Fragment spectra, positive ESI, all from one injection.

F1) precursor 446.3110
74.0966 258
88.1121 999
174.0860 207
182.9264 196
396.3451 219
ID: Small ions: 88.1121 C5H14N+, 74.0966 C4H12N+. Ranked ion formulas (unconfirmed): C23H44NO7+ (52% of fragment height). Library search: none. The spectrum may be mixed. It comes off at 28.3 min. Collision energy 30.

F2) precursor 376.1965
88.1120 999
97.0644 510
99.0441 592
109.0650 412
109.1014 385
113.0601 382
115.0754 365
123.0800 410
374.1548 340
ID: Ion formula probably C17H30NO8+. Confidence 0.85. The spectrum may be mixed. It comes off at 28.4 min. Collision energy 30.
Peak assignments: 97.0644 = C6H9O+; 99.0441 = C5H7O2+; 109.0650 = C7H9O+; 109.1014 = C8H13+; 113.0601 = C6H9O2+; 115.0754 = C6H11O2+; 123.0800 = C8H11O+

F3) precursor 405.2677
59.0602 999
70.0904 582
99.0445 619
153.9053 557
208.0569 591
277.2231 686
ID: Ion formula probably C20H38NO7+. The selected precursor is its M+1 isotope peak. The spectrum may be mixed. It comes off at 28.4 min. Collision energy 30.

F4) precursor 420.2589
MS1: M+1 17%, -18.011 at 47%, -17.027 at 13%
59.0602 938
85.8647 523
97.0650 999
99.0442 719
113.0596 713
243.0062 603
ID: Ion C20H38NO8+, likely [M+NH4]+ of C20H34O8; structure open. A better scan would help confirm this. Confidence 0.81. It comes off at 28.4 min. Collision energy 30.
Peak assignments: 97.0650 = C6H9O+; 99.0442 = C5H7O2+; 113.0596 = C6H9O2+

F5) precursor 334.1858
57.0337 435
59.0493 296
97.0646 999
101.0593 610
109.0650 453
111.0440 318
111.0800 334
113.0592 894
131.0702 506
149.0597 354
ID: Ion C15H28NO7+, likely [M+NH4]+ of C15H24O7; structure open. Confidence 0.76. The spectrum may be mixed. It comes off at 28.4 min. Collision energy 30.
Peak assignments: 57.0337 = C3H5O+; 59.0493 = C3H7O+; 97.0646 = C6H9O+; 101.0593 = C5H9O2+; 109.0650 = C7H9O+; 111.0440 = C6H7O2+; 111.0800 = C7H11O+; 113.0592 = C6H9O2+; 131.0702 = C6H11O3+; 149.0597 = C9H9O2+

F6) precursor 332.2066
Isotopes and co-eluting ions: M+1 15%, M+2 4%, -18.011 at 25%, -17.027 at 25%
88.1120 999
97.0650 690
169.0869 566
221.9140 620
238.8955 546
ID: Composition C16H30NO6+; not identified further. A better scan would help confirm this. It comes off at 28.4 min. Collision energy 30.

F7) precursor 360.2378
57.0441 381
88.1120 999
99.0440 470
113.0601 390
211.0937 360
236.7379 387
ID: Ion formula probably C18H34NO6+. Confidence 0.66. The spectrum may be mixed. It comes off at 28.4 min. Collision energy 30.
Peak assignments: 88.1120 = C5H14N+; 99.0440 = C5H7O2+; 113.0601 = C6H9O2+

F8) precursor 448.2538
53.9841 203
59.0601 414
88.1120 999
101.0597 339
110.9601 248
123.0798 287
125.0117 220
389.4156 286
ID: Small ions: 123.0798 C8H11O+, 101.0597 C5H9O2+, 88.1120 C5H14N+, 59.0601 C2H7N2+. Formula: undetermined. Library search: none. The spectrum may be mixed. It comes off at 28.4 min. Collision energy 30.

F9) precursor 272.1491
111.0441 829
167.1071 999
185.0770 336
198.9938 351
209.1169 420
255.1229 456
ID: Ion formula probably C13H22NO5+. Confidence 0.83. The spectrum may be mixed. It comes off at 28.4 min. Collision energy 30.
Peak assignments: 111.0441 = C6H7O2+; 167.1071 = C10H15O2+; 209.1169 = C12H17O3+; 255.1229 = C13H19O5+

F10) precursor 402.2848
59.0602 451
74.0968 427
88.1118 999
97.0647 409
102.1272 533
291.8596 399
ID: Ion formula probably C21H40NO6+. A better scan would help confirm this. Confidence 0.88. The spectrum may be mixed. It comes off at 28.4 min. Collision energy 30.
Peak assignments: 74.0968 = C4H12N+; 88.1118 = C5H14N+; 97.0647 = C6H9O+; 102.1272 = C6H16N+

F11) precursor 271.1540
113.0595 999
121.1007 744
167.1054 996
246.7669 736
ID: Ion formula probably C14H23O5+. A better scan would help confirm this. Confidence 0.71. The spectrum may be mixed. It comes off at 28.4 min. Collision energy 30.
Peak assignments: 113.0595 = C6H9O2+; 121.1007 = C9H13+; 167.1054 = C10H15O2+

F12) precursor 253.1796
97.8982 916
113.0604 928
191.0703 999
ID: Ion formula probably C15H25O3+. A better scan would help confirm this. The spectrum may be mixed. It comes off at 28.4 min. Collision energy 30.

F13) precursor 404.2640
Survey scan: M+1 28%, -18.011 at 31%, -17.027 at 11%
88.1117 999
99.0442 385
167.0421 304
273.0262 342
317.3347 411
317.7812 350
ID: Ion formula probably C20H38NO7+. A better scan would help confirm this. Confidence 0.85. It comes off at 28.4 min. Collision energy 30.
Peak assignments: 88.1117 = C5H14N+; 99.0442 = C5H7O2+

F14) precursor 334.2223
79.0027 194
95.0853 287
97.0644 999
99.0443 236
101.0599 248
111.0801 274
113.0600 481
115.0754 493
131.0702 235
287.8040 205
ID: Ion C16H32NO6+, likely [M+NH4]+ of C16H28O6; structure open. Confidence 0.75. The spectrum may be mixed. It comes off at 28.4 min. Collision energy 30.
Peak assignments: 79.0027 = CH3O4+; 95.0853 = C7H11+; 97.0644 = C6H9O+; 99.0443 = C5H7O2+; 101.0599 = C5H9O2+; 111.0801 = C7H11O+; 113.0600 = C6H9O2+; 115.0754 = C6H11O2+; 131.0702 = C6H11O3+

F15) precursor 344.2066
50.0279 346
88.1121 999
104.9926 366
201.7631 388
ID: Ion formula probably C17H30NO6+. A better scan would help confirm this. Some main peaks are unassigned, so the spectrum may be mixed. The spectrum may be mixed. It comes off at 28.4 min. Collision energy 30.

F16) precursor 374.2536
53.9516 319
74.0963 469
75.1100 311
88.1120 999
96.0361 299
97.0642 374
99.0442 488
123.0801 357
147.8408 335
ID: Ion formula probably C19H36NO6+. Confidence 0.59. The spectrum may be mixed. It comes off at 28.4 min. Collision energy 30.
Peak assignments: 74.0963 = C4H12N+; 88.1120 = C5H14N+; 97.0642 = C6H9O+; 99.0442 = C5H7O2+; 123.0801 = C8H11O+

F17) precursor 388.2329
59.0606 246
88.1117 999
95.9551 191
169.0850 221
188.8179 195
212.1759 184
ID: Ion formula probably C19H34NO7+. A better scan would help confirm this. Confidence 0.83. The spectrum may be mixed. It comes off at 28.4 min. Collision energy 30.
Peak assignments: 88.1117 = C5H14N+; 169.0850 = C9H13O3+

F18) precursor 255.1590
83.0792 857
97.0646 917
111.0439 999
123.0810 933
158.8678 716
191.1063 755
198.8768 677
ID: Ion formula probably C14H23O4+. Confidence 0.59. The spectrum may be mixed. It comes off at 28.4 min. Collision energy 30.
Peak assignments: 97.0646 = C6H9O+; 111.0439 = C6H7O2+; 123.0810 = C8H11O+; 191.1063 = C12H15O2+

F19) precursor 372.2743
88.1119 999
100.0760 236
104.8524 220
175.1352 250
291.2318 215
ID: Ion formula probably C20H38NO5+. Confidence 0.72. The spectrum may be mixed. It comes off at 28.4 min. Collision energy 30.
Ranked candidates for C20H38NO5 [M]+: CCOC(=O)C[N+]1(CC(O)COC2CC(C)CC(C)(C)C2)CCOCC1 (18%); other (82%)
Peak assignments: 88.1119 = C5H14N+; 100.0760 = C5H10NO+; 175.1352 = C12H17N+•; 291.2318 = C19H31O2+

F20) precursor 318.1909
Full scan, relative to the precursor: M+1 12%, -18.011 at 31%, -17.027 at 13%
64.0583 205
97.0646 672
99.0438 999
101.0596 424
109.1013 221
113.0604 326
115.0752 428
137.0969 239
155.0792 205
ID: Ion formula probably C15H28NO6+. Confidence 0.87. It comes off at 28.4 min. Collision energy 30.
Peak assignments: 97.0646 = C6H9O+; 99.0438 = C5H7O2+; 101.0596 = C5H9O2+; 109.1013 = C8H13+; 113.0604 = C6H9O2+; 115.0752 = C6H11O2+

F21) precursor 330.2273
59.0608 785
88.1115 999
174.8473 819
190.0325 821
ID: Ion formula probably C17H32NO5+. Some main peaks are unassigned, so the spectrum may be mixed. The spectrum may be mixed. It comes off at 28.4 min. Collision energy 30.

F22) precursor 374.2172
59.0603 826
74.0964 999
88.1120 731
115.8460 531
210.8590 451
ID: Ion formula probably C18H32NO7+. A better scan would help confirm this. Some main peaks are unassigned, so the spectrum may be mixed. The spectrum may be mixed. It comes off at 28.4 min. Collision energy 30.

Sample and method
Species: Caenorhabditis elegans
Mass spectrometer: Thermo Orbitrap ID-X Tribrid
Study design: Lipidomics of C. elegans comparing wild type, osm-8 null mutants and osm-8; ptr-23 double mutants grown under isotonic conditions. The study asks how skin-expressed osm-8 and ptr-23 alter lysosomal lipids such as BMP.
Medium: NGM plates with OP50, 51 mM NaCl
Genotype: osm-8(dr170) mutant
Time: day 1 adult
Method: positive mode lipidomics, C18
Material: whole worms (day 1 adults)
Project: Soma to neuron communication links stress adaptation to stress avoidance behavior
